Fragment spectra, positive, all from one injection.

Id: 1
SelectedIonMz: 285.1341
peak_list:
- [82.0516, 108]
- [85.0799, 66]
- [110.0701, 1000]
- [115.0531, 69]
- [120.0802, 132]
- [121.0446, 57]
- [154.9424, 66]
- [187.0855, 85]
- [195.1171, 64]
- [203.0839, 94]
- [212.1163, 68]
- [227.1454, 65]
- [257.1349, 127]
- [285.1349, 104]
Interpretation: Tentative composition C15H17N4O2+. A better scan would help confirm this. RT = 110 s

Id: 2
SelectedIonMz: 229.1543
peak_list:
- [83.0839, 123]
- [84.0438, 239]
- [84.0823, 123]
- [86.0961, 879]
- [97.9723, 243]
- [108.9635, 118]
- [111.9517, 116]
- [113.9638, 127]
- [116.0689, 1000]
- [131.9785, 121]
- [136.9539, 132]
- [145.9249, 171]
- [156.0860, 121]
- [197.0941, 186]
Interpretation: Composition C11H21N2O3+; not identified further. Some main peaks are unassigned, so the spectrum may be mixed. RT = 111 s

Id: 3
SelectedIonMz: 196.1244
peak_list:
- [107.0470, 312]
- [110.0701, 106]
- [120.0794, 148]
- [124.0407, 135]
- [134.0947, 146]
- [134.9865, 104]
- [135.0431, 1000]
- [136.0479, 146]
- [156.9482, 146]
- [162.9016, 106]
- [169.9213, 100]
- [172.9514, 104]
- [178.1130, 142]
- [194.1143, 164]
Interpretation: Mass differences fit H2O to 178.1130. No confident formula. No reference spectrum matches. RT = 112 s

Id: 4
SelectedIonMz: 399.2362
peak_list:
- [84.0435, 149, "C4H6NO+"]
- [84.0794, 191]
- [116.0721, 215]
- [129.0661, 187, "C5H9N2O2+"]
- [151.0865, 141, "C8H11N2O+"]
- [152.0495, 149, "C11H6N+"]
- [158.0901, 135]
- [183.1494, 171, "C10H19N2O+"]
- [197.1255, 250, "C5H17N4O4+"]
- [198.1286, 133, "C14H16N+"]
- [199.0768, 115]
- [240.1402, 125]
- [298.1887, 129]
- [399.2333, 1000, "C17H31N6O5+ (precursor)"]
Interpretation: [M+H]+ of C17H30N6O5; probably Pyroglutamylisoleucylarginine, CCC(C)C(NC(=O)C1CCC(=O)N1)C(=O)NC(CCCN=C(N)N)C(=O)O or a near isomer. A better scan would help confirm this. RT = 119 s.
Structure candidates for C17H30N6O5 [M+H]+, most likely first: CC(C)CC(NC(=O)C1CCC(=O)N1)C(=O)NC(CCCN=C(N)N)C(=O)O 0.21 | Pyroglutamylisoleucylarginine, CCC(C)C(NC(=O)C1CCC(=O)N1)C(=O)NC(CCCN=C(N)N)C(=O)O 0.17 | other 0.62

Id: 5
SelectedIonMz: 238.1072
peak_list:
- [91.0525, 84]
- [105.0687, 410]
- [115.0554, 79]
- [117.0582, 96]
- [119.0695, 91, "C5H11O3+"]
- [130.0673, 103]
- [132.0802, 1000, "C9H10N+"]
- [136.9279, 70]
- [147.0979, 62]
- [170.9184, 75]
- [183.9100, 114]
- [192.1018, 224, "C11H14NO2+ (loss of CH2O2)"]
- [199.1132, 81]
- [213.0360, 65]
Interpretation: Likely formula C12H15NO4 ([M+H]+, ion C12H16NO4+). Class: Carboxylic acids and derivatives. RT = 124 s

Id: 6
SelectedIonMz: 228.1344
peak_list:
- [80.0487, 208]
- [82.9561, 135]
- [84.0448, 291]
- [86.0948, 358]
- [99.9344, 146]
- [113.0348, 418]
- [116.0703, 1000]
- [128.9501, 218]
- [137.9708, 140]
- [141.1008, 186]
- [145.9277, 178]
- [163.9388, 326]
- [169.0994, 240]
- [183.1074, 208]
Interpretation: Tentative composition C10H18N3O3+. Some main peaks are unassigned, so the spectrum may be mixed. RT = 126 s

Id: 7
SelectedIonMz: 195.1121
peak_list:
- [98.0594, 438, "C5H8NO+ (loss of C5H7NO)"]
- [107.0499, 285, "C7H7O+ (loss of C3H8N2O)"]
- [108.0513, 68]
- [118.9136, 88]
- [123.0865, 75]
- [126.0672, 86]
- [135.0440, 1000, "C8H7O2+ (loss of C2H8N2)"]
- [141.0661, 73, "C6H9N2O2+ (loss of C4H6)"]
- [144.0768, 93]
- [159.0079, 85]
- [167.0802, 78]
- [179.0862, 68]
- [188.9227, 159]
- [195.1122, 172, "C10H15N2O2+ (precursor)"]
Interpretation: Likely formula C10H14N2O2 ([M+H]+, ion C10H15N2O2+). A better scan would help confirm this. RT = 128 s

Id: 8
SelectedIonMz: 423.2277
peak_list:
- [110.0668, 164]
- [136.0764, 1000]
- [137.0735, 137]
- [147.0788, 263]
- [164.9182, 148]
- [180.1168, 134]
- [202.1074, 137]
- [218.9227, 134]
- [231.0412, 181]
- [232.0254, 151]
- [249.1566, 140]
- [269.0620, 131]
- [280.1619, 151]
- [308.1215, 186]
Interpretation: Tentative composition C25H31N2O4+. Some main peaks are unassigned, so the spectrum may be mixed. RT = 129 s

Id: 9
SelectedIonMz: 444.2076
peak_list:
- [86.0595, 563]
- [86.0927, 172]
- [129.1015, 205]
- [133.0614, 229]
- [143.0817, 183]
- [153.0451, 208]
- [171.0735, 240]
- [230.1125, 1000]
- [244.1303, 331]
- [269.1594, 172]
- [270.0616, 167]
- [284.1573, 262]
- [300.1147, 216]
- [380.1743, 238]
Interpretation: Fragments with one fitting formula: 86.0595 C4H8NO+. No confident formula. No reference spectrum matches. RT = 130 s

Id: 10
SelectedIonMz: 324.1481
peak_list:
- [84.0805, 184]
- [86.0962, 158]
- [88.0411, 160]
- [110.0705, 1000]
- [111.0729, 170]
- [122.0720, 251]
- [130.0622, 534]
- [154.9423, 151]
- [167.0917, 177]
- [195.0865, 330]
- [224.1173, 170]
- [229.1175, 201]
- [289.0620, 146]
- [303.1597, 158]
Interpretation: Fragments with one fitting formula: 110.0705 C5H8N3+, 86.0962 C5H12N+, 84.0805 C5H10N+. Commonly read as 110.0705 (histidine immonium), 86.0962 (leucine or isoleucine immonium), 84.0805 (lysine or pipecolate immonium), though other structures fit. No confident formula. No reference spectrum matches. RT = 131 s

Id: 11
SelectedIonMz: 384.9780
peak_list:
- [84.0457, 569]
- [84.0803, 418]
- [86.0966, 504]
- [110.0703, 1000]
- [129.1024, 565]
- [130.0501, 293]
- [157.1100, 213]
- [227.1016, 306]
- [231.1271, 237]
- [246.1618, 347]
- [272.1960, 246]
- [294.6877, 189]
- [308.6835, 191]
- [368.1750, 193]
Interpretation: Fragments with one fitting formula: 130.0501 C5H8NO3+, 129.1024 C6H13N2O+, 110.0703 C5H8N3+, 86.0966 C5H12N+, 84.0803 C5H10N+. Commonly read as 110.0703 (histidine immonium), 86.0966 (leucine or isoleucine immonium), 84.0803 (lysine or pipecolate immonium), though other structures fit. No confident formula. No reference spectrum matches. RT = 131 s

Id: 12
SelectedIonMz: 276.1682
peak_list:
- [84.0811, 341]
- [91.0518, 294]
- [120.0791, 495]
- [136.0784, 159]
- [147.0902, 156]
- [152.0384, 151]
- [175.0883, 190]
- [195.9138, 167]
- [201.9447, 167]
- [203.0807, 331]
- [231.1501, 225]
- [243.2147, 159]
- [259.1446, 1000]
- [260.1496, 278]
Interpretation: Fragments with one fitting formula: 84.0811 C5H10N+. Commonly read as 84.0811 (lysine or pipecolate immonium), though other structures fit. No confident formula. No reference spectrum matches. RT = 132 s

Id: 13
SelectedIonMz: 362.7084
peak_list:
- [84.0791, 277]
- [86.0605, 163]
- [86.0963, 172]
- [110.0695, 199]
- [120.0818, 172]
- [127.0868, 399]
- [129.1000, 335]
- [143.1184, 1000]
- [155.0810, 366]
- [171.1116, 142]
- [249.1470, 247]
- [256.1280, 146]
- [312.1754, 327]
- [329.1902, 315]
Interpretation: Fragments with one fitting formula: 143.1184 C7H15N2O+, 127.0868 C6H11N2O+, 86.0963 C5H12N+, 86.0605 C4H8NO+. Commonly read as 86.0963 (leucine or isoleucine immonium), though other structures fit. No confident formula. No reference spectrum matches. RT = 133 s

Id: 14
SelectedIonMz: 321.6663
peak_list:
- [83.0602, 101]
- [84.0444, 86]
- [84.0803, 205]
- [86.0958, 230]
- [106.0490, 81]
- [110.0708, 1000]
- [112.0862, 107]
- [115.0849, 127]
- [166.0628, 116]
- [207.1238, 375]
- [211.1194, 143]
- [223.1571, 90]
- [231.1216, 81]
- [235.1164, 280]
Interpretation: Fragments with one fitting formula: 112.0862 C5H10N3+, 110.0708 C5H8N3+, 106.0490 C3H8NO3+, 86.0958 C5H12N+, 84.0803 C5H10N+, 84.0444 C4H6NO+, 83.0602 C4H7N2+. Commonly read as 110.0708 (histidine immonium), 86.0958 (leucine or isoleucine immonium), 84.0803 (lysine or pipecolate immonium), though other structures fit. No confident formula. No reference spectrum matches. RT = 133 s

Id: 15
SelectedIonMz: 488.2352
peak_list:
- [84.0806, 186, "C5H10N+"]
- [86.0590, 733]
- [86.0968, 186, "C5H12N+"]
- [110.0699, 181]
- [127.0855, 93]
- [129.1016, 230, "C6H13N2O+"]
- [143.0812, 302, "C6H11N2O2+"]
- [143.1176, 218, "C7H15N2O+"]
- [171.0760, 591, "C7H11N2O3+"]
- [205.0819, 329, "C7H13N2O5+"]
- [214.1277, 92]
- [300.1183, 122, "C12H18N3O6+"]
- [318.1295, 1000, "C12H20N3O7+"]
- [319.1329, 189]
Interpretation: Likely formula C20H33N5O9 ([M+H]+, ion C20H34N5O9+). RT = 135 s.
Structure candidates for C20H33N5O9 [M+H]+, most likely first: CC(C)CC(NC(=O)CN)C(=O)N1CC(O)CC1C(=O)NCC(=O)NC(CCC(=O)O)C(=O)O 0.25 | CCC(C)C(NC(=O)CN)C(=O)N1CC(O)CC1C(=O)NCC(=O)NC(CCC(=O)O)C(=O)O (in silico) 0.03 | other 0.72

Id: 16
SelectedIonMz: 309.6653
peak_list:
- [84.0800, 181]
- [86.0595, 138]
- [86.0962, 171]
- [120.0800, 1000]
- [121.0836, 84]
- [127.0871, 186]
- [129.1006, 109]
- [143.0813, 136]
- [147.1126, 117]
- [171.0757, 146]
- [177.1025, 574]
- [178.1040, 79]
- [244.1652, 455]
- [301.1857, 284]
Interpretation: Fragments with one fitting formula: 86.0962 C5H12N+, 86.0595 C4H8NO+, 84.0800 C5H10N+. Commonly read as 86.0962 (leucine or isoleucine immonium), 84.0800 (lysine or pipecolate immonium), though other structures fit. No confident formula. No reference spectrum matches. RT = 137 s

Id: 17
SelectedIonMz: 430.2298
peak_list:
- [84.0433, 189]
- [84.0804, 194, "C5H10N+"]
- [86.0596, 1000, "C4H8NO+"]
- [86.0961, 385, "C5H12N+"]
- [110.0704, 319, "C5H8N3+"]
- [127.0863, 471, "C6H11N2O+"]
- [129.1014, 226, "C6H13N2O+"]
- [143.0809, 629, "C6H11N2O2+"]
- [143.1172, 279, "C7H15N2O+"]
- [155.0815, 284, "C7H11N2O2+"]
- [171.0768, 455, "C7H11N2O3+"]
- [175.1172, 163]
- [244.1305, 214]
- [260.1223, 894]
Interpretation: Tentative composition C18H32N5O7+. RT = 139 s

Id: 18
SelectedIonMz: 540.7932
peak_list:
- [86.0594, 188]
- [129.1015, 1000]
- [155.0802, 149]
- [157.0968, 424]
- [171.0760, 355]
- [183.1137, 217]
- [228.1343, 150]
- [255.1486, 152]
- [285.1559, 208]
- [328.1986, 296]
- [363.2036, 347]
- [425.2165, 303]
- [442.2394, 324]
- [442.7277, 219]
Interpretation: Fragments with one fitting formula: 171.0760 C7H11N2O3+, 86.0594 C4H8NO+. No confident formula. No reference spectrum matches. RT = 140 s

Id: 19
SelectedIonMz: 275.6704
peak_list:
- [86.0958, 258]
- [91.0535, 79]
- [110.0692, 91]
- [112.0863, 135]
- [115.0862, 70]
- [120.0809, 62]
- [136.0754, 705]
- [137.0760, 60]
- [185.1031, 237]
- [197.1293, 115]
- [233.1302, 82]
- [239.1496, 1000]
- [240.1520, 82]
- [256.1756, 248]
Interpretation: No confident formula. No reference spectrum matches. RT = 142 s

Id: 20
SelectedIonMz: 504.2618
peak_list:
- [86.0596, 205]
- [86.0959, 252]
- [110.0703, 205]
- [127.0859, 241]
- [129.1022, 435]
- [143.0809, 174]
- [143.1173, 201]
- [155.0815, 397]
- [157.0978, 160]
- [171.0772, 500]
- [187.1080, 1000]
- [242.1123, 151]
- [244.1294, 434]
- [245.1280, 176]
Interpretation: Fragments with one fitting formula: 143.0809 C6H11N2O2+, 110.0703 C5H8N3+, 86.0959 C5H12N+, 86.0596 C4H8NO+. Commonly read as 110.0703 (histidine immonium), 86.0959 (leucine or isoleucine immonium), though other structures fit. No confident formula. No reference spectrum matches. RT = 142 s

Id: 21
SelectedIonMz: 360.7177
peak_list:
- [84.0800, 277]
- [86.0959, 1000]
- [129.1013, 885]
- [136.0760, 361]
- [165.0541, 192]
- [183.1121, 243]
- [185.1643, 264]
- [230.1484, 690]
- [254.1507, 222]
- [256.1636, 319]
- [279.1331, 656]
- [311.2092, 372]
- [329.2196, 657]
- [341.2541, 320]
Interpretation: Fragments with one fitting formula: 136.0760 C8H10NO+, 86.0959 C5H12N+, 84.0800 C5H10N+. Commonly read as 136.0760 (tyrosine immonium), 86.0959 (leucine or isoleucine immonium), 84.0800 (lysine or pipecolate immonium), though other structures fit. No confident formula. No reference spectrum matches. RT = 145 s

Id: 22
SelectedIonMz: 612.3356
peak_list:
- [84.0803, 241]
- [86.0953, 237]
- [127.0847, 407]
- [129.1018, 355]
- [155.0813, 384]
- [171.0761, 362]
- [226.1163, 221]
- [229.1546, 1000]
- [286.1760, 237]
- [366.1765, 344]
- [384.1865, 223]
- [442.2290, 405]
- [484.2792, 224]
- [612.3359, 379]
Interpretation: Fragments with one fitting formula: 171.0761 C7H11N2O3+, 84.0803 C5H10N+. Commonly read as 84.0803 (lysine or pipecolate immonium), though other structures fit. No confident formula. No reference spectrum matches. RT = 145 s

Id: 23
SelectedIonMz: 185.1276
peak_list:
- [79.0526, 92]
- [80.0510, 114]
- [82.0649, 109, "C5H8N+"]
- [86.0959, 1000, "C5H12N+ (loss of C4H5NO2)"]
- [96.9828, 89]
- [97.9682, 111]
- [111.0950, 96]
- [112.1132, 627]
- [113.0335, 225]
- [114.0915, 231, "C6H12NO+ (loss of C3H5NO)"]
- [128.0038, 83]
- [128.0589, 205]
- [136.0114, 85]
- [170.0010, 83]
Interpretation: Likely formula C9H16N2O2 ([M+H]+, ion C9H17N2O2+). A better scan would help confirm this. RT = 148 s

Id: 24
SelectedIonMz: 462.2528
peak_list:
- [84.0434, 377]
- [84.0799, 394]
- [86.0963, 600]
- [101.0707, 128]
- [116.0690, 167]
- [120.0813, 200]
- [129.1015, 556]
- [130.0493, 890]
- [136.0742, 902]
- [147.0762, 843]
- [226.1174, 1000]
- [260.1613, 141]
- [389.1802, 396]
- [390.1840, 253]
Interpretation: Fragments with one fitting formula: 147.0762 C5H11N2O3+, 130.0493 C5H8NO3+, 120.0813 C8H10N+, 101.0707 C4H9N2O+, 86.0963 C5H12N+, 84.0799 C5H10N+, 84.0434 C4H6NO+. Commonly read as 120.0813 (phenylalanine immonium), 86.0963 (leucine or isoleucine immonium), 84.0799 (lysine or pipecolate immonium), though other structures fit. No confident formula. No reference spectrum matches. RT = 149 s

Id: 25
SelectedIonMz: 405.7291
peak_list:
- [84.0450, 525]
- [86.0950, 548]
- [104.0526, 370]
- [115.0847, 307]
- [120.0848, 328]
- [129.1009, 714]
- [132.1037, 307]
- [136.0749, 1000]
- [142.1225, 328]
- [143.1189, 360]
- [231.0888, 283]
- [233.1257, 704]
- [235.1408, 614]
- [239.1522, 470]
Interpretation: Fragments with one fitting formula: 84.0450 C4H6NO+. Commonly read as 84.0450 (glutamate or glutamine fragment), though other structures fit. No confident formula. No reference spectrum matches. RT = 151 s

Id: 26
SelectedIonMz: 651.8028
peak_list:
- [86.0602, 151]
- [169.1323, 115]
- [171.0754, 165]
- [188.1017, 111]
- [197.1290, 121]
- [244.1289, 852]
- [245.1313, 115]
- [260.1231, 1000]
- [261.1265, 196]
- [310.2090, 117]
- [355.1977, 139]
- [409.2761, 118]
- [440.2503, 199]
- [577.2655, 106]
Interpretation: Fragments with one fitting formula: 86.0602 C4H8NO+. No confident formula. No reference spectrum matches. RT = 151 s

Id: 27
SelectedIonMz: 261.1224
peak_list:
- [84.0436, 121, "C4H6NO+"]
- [84.0813, 202, "C5H10N+"]
- [86.0957, 218, "C5H12N+"]
- [107.0472, 333]
- [120.0802, 1000, "C8H10N+"]
- [130.0640, 116]
- [132.0793, 265]
- [136.0755, 239, "C8H10NO+"]
- [170.0647, 184]
- [187.1229, 105, "C12H15N2+ (loss of C2H2O3)"]
- [188.1173, 92]
- [190.1215, 125, "C12H16NO+ (loss of C2HNO2)"]
- [218.1180, 87, "C13H16NO2+ (loss of HNCO)"]
- [261.1226, 212, "C14H17N2O3+ (precursor)"]
Interpretation: Tentative composition C14H17N2O3+. RT = 151 s

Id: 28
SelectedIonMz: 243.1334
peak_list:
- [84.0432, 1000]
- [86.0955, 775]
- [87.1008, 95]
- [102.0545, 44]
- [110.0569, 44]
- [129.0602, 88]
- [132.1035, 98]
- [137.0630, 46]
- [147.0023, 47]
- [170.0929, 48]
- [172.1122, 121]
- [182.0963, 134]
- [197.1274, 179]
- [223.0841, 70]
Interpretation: Tentative composition C11H19N2O4+. RT = 153 s

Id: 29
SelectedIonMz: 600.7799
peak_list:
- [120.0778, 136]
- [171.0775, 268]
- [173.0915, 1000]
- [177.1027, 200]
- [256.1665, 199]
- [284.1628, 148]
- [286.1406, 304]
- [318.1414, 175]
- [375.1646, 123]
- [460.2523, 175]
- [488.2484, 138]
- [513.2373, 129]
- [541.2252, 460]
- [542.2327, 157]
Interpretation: Fragments with one fitting formula: 173.0915 C7H13N2O3+. No confident formula. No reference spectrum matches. RT = 153 s

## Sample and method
Species: Cutibacterium acnes
Acquired on: maXis
Strain: Propionibacterium acnes HL043PA2
Time: 72 h anaerobic incubation
Material: bacterial culture
Extract: methanol
Medium: fecal culture medium with bile salts
Method: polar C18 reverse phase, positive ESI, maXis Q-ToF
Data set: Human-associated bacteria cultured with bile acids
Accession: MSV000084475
